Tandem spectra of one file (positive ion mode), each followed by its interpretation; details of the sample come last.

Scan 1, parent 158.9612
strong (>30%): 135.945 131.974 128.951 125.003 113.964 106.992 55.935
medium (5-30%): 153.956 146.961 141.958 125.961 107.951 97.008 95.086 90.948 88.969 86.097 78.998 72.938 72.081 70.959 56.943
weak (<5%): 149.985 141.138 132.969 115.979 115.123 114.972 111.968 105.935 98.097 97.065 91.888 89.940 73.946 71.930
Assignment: Reads as inorganic or metal-containing ion. tR 2.6 min.

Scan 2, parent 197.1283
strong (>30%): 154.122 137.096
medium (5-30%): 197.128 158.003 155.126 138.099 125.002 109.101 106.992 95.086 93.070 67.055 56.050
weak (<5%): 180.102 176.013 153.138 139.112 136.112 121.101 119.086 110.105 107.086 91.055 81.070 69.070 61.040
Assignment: Likely formula C10H16N2O2 ([M+H]+, ion C10H17N2O2+). tR 2.6 min.
Peaks:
197.128 C10H17N2O2+ precursor
154.122 C9H16NO+
137.096 C9H13O+
119.086 C9H11+
109.101 C8H13+
95.086 C7H11+
93.070 C7H9+
91.055 C7H7+
69.070 C5H9+
67.055 C5H7+
56.050 C3H6N+

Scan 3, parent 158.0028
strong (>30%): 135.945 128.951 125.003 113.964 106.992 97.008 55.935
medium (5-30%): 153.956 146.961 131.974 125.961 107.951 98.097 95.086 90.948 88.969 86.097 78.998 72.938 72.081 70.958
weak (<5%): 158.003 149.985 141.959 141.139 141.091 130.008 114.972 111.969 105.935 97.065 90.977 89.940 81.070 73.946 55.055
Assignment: Likely iron adduct ion: FeC5H10O2+. This scan alone may not settle the call. tR 2.6 min.

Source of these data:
Organism or sample type: Homo sapiens
Mass spectrometer: Q Exactive
Study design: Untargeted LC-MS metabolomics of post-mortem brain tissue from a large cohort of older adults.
Run details: material: brain tissue
Data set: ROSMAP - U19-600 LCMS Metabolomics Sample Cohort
Keywords: brain
Accession: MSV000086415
